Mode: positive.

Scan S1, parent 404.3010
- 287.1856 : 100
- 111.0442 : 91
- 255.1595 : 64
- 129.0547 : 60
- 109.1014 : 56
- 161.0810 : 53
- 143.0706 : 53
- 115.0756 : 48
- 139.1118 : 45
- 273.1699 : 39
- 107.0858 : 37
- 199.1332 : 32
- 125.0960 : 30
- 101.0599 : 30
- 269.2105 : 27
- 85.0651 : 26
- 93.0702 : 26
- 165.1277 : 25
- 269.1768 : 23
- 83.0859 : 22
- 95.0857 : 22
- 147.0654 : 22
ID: Likely formula C21H38O6 ([M+NH4]+, ion C21H42NO6+). Elutes at 10.8 min.
Fragment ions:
m/z 287.1856 C15H27O5+
m/z 273.1699 C14H25O5+
m/z 269.2105 C16H29O3+
m/z 199.1332 C11H19O3+
m/z 165.1277 C11H17O+
m/z 161.0810 C7H13O4+
m/z 147.0654 C6H11O4+
m/z 143.0706 C7H11O3+
m/z 139.1118 C9H15O+
m/z 129.0547 C6H9O3+
m/z 125.0960 C8H13O+
m/z 115.0756 C6H11O2+
m/z 111.0442 C6H7O2+
m/z 109.1014 C8H13+
m/z 107.0858 C8H11+
m/z 101.0599 C5H9O2+
m/z 95.0857 C7H11+
m/z 93.0702 C7H9+
m/z 85.0651 C5H9O+
m/z 83.0859 C6H11+

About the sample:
Source given for the study: environmental samples
Acquired on: Q Exactive
Study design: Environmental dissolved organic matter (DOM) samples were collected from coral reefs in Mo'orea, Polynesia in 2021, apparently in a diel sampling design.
Setting: coral reef
Material: reef water dissolved organic matter
Study: Moorea2021 Diel PearlJam Recharge
MassIVE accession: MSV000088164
